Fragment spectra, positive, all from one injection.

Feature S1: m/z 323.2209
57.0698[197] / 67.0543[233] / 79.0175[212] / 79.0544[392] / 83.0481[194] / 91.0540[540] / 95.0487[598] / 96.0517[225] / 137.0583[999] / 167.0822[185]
Ion formula probably C19H31O4+. (p = 0.57). RT = 3.2 min.
Peak assignments: m/z 57.0698 C4H9+; m/z 67.0543 C5H7+; m/z 79.0175 C5H3O+; m/z 79.0544 C6H7+; m/z 91.0540 C7H7+; m/z 95.0487 C6H7O+
Candidates for C19H30O4 [M+H]+, with the chance of each: 0.19 3-[(Z)-7-hydroxyhexadec-1-en-3,5-diynoxy]propane-1,2-diol, CCCCCCCCCC(O)C#CC#CC=COCC(O)CO; 0.10 Rapanone, CCCCCCCCCCCCCC1=C(O)C(=O)C=C(O)C1=O; 0.71 none of these

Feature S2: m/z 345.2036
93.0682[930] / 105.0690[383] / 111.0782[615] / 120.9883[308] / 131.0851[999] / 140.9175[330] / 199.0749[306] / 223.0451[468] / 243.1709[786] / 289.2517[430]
Ion formula probably C19H30NaO4+. (p = 0.71). RT = 3.2 min.
Peak assignments: m/z 105.0690 C8H9+; m/z 111.0782 C5H12NaO+; m/z 131.0851 C10H11+; m/z 243.1709 C15H24NaO+ (C4H6O3 lost)

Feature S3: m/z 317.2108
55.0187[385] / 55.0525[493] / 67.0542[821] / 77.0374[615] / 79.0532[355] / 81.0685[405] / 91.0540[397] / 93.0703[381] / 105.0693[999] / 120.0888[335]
Composition C20H29O3+; not identified further. RT = 3.2 min

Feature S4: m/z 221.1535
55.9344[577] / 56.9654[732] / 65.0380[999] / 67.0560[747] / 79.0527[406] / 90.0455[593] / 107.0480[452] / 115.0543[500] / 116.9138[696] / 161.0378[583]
Ion formula probably C14H21O2+. RT = 3.2 min

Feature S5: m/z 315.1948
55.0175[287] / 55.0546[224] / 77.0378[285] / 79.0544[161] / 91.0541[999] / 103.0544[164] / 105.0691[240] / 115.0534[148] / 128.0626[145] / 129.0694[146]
C20H27O3+; most likely C20H26O3 as [M+H]+. No structure assigned. (p = 0.84). RT = 3.1 min.
Peak assignments: m/z 55.0175 C3H3O+; m/z 55.0546 C4H7+; m/z 77.0378 C6H5+; m/z 79.0544 C6H7+; m/z 91.0541 C7H7+; m/z 103.0544 C8H7+; m/z 105.0691 C8H9+; m/z 115.0534 C9H7+; m/z 128.0626 C10H8+•; m/z 129.0694 C10H9+ (C10H18O3 lost)
Candidates, with the chance of each: 0.16 4-Oxoretinoic acid, CC(C=CC1=C(C)C(=O)CCC1(C)C)=CC=CC(C)=CC(=O)O as [M+H]+; 0.03 CCC=CCC1C=CC2C=CC(=O)C2CC=CCCCC(=O)O1 as [M+H]+; 0.03 15-deoxyprostaglandin J3, CCC=CCC=CC=C1C(=O)C=CC1CC=CCCCC(=O)O as [M+H]+; 0.03 C=CC(O)C#CC#CC(O)C=CCCCCCCCCOC(C)=O as [M+H-H2O]+; 0.75 none of these

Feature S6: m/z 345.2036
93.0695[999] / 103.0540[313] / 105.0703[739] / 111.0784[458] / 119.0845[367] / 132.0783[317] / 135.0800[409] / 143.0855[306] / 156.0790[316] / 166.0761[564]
Ion formula probably C19H30NaO4+. This scan alone may not settle the call. (p = 0.83). RT = 3.2 min.
Peak assignments: m/z 93.0695 C7H9+; m/z 103.0540 C8H7+; m/z 105.0703 C8H9+; m/z 111.0784 C5H12NaO+; m/z 119.0845 C9H11+; m/z 135.0800 C9H11O+; m/z 143.0855 C11H11+
Candidates for C19H30O4 [M+Na]+, with the chance of each: 0.06 Rapanone, CCCCCCCCCCCCCC1=C(O)C(=O)C=C(O)C1=O; 0.05 decylubiquinone, CCCCCCCCCCC1=C(C)C(=O)C(OC)=C(OC)C1=O; 0.89 none of these

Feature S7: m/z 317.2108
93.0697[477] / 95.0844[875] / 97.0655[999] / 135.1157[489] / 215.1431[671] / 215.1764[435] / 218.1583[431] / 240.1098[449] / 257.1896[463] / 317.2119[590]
Composition C20H29O3+; not identified further. RT = 3.2 min

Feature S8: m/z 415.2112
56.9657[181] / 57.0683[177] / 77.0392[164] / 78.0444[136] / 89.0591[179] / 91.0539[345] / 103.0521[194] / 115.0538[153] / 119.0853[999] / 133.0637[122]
Tentatively Eplerenone, COC(=O)C1CC2=CC(=O)CCC2(C)C23OC2CC2(C)C(CCC24CCC(=O)O4)C13 (C24H30O6, [M+H]+). (p = 0.56). RT = 3.2 min.
Peak assignments: m/z 77.0392 C6H5+; m/z 91.0539 C7H7+; m/z 115.0538 C9H7+; m/z 119.0853 C9H11+; m/z 133.0637 C9H9O+
Candidates for C24H30O6 [M+H]+, with the chance of each: 0.56 Eplerenone, COC(=O)C1CC2=CC(=O)CCC2(C)C23OC2CC2(C)C(CCC24CCC(=O)O4)C13; 0.04 CCc1ccc(C2OC3COC(c4ccc(CC)cc4)OC3C(C(O)CO)O2)cc1; 0.40 none of these

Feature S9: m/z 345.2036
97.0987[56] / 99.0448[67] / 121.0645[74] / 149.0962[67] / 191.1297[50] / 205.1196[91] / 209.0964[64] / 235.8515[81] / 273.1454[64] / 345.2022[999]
Ion formula probably C19H30NaO4+. This scan alone may not settle the call. RT = 3.2 min

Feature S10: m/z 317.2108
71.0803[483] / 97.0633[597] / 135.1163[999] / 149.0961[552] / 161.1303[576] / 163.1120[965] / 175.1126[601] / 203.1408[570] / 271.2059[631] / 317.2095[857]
Composition C20H29O3+; not identified further. RT = 3.2 min

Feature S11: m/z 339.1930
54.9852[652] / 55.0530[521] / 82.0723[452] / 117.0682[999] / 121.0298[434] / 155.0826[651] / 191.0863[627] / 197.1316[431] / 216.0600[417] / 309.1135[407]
Composition C20H28NaO3+; not identified further. This ion alone may not settle the call. RT = 3.1 min

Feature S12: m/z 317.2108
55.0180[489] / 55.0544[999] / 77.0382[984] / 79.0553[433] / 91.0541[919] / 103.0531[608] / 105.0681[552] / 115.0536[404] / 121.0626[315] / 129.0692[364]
Composition C20H29O3+; not identified further. RT = 3.1 min

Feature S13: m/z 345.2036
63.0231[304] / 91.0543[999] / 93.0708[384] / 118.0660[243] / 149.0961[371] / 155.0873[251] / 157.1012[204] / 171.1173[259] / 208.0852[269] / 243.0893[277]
Ion formula probably C19H30NaO4+. This scan alone may not settle the call. (p = 0.83). RT = 3.2 min.
Peak assignments: m/z 63.0231 C5H3+; m/z 91.0543 C7H7+; m/z 93.0708 C7H9+; m/z 149.0961 C10H13O+ (C9H17NaO3 lost); m/z 157.1012 C12H13+ (C7H17NaO4 lost); m/z 171.1173 C13H15+ (C6H15NaO4 lost)
Candidates for C19H30O4 [M+Na]+, with the chance of each: 0.06 Rapanone, CCCCCCCCCCCCCC1=C(O)C(=O)C=C(O)C1=O; 0.05 decylubiquinone, CCCCCCCCCCC1=C(C)C(=O)C(OC)=C(OC)C1=O; 0.89 none of these

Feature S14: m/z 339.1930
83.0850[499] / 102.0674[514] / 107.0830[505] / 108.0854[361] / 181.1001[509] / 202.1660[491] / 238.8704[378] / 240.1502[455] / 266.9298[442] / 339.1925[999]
Ion formula probably C20H28NaO3+. (p = 0.57). RT = 3.1 min.
Peak assignments: m/z 83.0850 C6H11+; m/z 181.1001 C14H13+ (C6H15NaO3 lost); m/z 240.1502 C17H20O+•; m/z 339.1925 C20H28NaO3+ (precursor)

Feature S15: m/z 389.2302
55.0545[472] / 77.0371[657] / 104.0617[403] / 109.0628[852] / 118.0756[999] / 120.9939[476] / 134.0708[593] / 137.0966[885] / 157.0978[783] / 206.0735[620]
Small ions: 137.0966 C9H13O+, 134.0708 C7H8N3+, 55.0545 C4H7+. RT = 3.2 min

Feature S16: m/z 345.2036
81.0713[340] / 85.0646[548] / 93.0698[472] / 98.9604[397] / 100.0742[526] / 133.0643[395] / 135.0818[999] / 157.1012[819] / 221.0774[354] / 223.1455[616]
Ion formula probably C19H30NaO4+. This scan alone may not settle the call. (p = 0.83). RT = 3.2 min.
Peak assignments: m/z 85.0646 C5H9O+; m/z 93.0698 C7H9+; m/z 133.0643 C9H9O+; m/z 157.1012 C12H13+ (C7H17NaO4 lost); m/z 221.0774 C10H14NaO4+ (C9H16 lost)
Candidates for C19H30O4 [M+Na]+, with the chance of each: 0.06 Rapanone, CCCCCCCCCCCCCC1=C(O)C(=O)C=C(O)C1=O; 0.05 decylubiquinone, CCCCCCCCCCC1=C(C)C(=O)C(OC)=C(OC)C1=O; 0.89 none of these

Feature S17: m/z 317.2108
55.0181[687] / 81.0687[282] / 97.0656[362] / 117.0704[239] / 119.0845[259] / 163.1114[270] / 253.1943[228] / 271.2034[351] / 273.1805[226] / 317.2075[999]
Mass differences fit CH2O2 + H2O to 253.1943. Small ions: 117.0704 C9H9+, 97.0656 C6H9O+, 55.0181 C3H3O+. RT = 3.1 min

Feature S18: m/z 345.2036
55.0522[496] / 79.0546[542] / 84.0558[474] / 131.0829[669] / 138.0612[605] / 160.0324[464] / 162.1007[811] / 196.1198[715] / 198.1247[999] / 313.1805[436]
Ion formula probably C19H30NaO4+. This scan alone may not settle the call. RT = 3.2 min

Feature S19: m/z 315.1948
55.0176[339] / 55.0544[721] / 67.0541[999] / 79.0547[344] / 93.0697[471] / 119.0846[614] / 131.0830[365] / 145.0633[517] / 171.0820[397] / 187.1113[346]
Composition C20H27O3+; not identified further. RT = 3.2 min

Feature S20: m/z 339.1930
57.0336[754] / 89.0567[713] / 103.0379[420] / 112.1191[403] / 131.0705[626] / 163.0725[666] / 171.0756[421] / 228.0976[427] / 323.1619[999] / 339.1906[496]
Composition C20H28NaO3+; not identified further. This ion alone may not settle the call. RT = 3.1 min

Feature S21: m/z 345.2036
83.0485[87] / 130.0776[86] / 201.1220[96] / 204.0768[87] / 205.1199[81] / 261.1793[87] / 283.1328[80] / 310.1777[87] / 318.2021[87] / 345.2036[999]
Ion formula probably C19H30NaO4+. This scan alone may not settle the call. RT = 3.2 min

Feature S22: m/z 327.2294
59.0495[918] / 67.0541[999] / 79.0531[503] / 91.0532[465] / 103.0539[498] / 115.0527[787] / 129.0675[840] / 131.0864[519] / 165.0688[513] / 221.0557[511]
C20H32NaO2+; most likely C20H32O2 as [M+Na]+. No structure assigned. (p = 0.75). RT = 3.1 min.
Peak assignments: m/z 59.0495 C3H7O+; m/z 67.0541 C5H7+; m/z 91.0532 C7H7+; m/z 103.0539 C8H7+; m/z 131.0864 C10H11+ (C10H21NaO2 lost)

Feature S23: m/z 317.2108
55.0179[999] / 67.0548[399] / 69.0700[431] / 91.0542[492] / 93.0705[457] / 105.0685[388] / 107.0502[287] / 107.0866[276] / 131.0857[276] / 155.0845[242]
Composition C20H29O3+; not identified further. This scan alone may not settle the call. (p = 0.98). RT = 3.1 min.
Peak assignments: m/z 55.0179 C3H3O+; m/z 67.0548 C5H7+; m/z 69.0700 C5H9+; m/z 91.0542 C7H7+; m/z 93.0705 C7H9+; m/z 131.0857 C10H11+ (C10H18O3 lost); m/z 155.0845 C12H11+ (C8H18O3 lost)
Candidates, with the chance of each: 0.05 PGI2, CCCCCC(O)C=CC1C(O)CC2OC(=CCCCC(=O)O)CC21 as [M+H-2H2O]+; 0.04 Prostaglandin H2, CCCCCC(O)C=CC1C2CC(OO2)C1CC=CCCCC(=O)O as [M+H-2H2O]+; 0.03 15-deoxy-PGJ2, CCCCCC=CC=C1C(=O)C=CC1CC=CCCCC(=O)O as [M+H]+; 0.88 none of these

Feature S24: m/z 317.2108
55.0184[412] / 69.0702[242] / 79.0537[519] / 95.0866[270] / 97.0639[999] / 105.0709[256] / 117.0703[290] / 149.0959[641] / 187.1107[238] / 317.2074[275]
Small ions: 117.0703 C9H9+, 79.0537 C6H7+, 69.0702 C5H9+, 55.0184 C3H3O+. RT = 3.1 min

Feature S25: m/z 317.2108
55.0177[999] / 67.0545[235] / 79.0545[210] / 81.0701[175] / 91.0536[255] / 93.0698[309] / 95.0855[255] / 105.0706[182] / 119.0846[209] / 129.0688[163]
C20H29O3+; most likely C20H28O3 as [M+H]+. No structure assigned. (p = 0.83). RT = 3.1 min.
Peak assignments: m/z 55.0177 C3H3O+; m/z 67.0545 C5H7+; m/z 79.0545 C6H7+; m/z 81.0701 C6H9+; m/z 91.0536 C7H7+; m/z 93.0698 C7H9+; m/z 95.0855 C7H11+; m/z 105.0706 C8H9+; m/z 119.0846 C9H11+ (C11H18O3 lost)

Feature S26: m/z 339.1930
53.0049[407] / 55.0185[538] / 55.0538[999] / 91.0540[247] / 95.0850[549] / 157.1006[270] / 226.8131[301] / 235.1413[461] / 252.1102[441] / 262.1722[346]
Ion formula probably C20H28NaO3+. (p = 0.68). RT = 3.1 min.
Peak assignments: m/z 55.0185 C3H3O+; m/z 55.0538 C4H7+; m/z 91.0540 C7H7+; m/z 95.0850 C7H11+; m/z 157.1006 C12H13+ (C8H15NaO3 lost); m/z 262.1722 C20H22+•
Candidates for C20H28O3 [M+Na]+, with the chance of each: 0.17 5,6-epoxyretinoate, CC(C=CC12OC1(C)CCCC2(C)C)=CC=CC(C)=CC(=O)O; 0.06 Isopetasin, CC=C(C)C(=O)OC1CCC2=CC(=O)C(=C(C)C)CC2(C)C1C; 0.77 none of these

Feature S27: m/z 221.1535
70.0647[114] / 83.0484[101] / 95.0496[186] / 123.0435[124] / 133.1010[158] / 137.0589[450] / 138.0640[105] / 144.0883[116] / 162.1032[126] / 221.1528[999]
Small ions: 133.1010 C10H13+, 95.0496 C6H7O+, 70.0647 C4H8N+. RT = 3.2 min

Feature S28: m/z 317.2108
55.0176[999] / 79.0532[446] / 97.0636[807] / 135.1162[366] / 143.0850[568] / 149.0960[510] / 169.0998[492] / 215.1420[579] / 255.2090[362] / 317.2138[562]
Small ions: 143.0850 C11H11+, 135.1162 C10H15+, 55.0176 C3H3O+. RT = 3.1 min

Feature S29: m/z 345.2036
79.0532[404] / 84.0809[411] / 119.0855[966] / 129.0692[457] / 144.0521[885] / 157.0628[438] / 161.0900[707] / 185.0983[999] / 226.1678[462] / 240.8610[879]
Small ions: 129.0692 C10H9+, 119.0855 C9H11+, 84.0809 C5H10N+. RT = 3.2 min

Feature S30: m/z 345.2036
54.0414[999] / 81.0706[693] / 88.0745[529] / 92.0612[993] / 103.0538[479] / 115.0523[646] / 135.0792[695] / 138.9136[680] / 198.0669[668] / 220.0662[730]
Ion formula probably C19H30NaO4+. This scan alone may not settle the call. RT = 3.2 min

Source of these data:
Organism: Tunicata
Mass spectrometer: 6545 Q-TOF LC/MS
Preparation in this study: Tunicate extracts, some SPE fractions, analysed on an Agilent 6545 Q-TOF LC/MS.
Material: tunicate
Method: Agilent 6545 Q-TOF LC/MS
Dataset: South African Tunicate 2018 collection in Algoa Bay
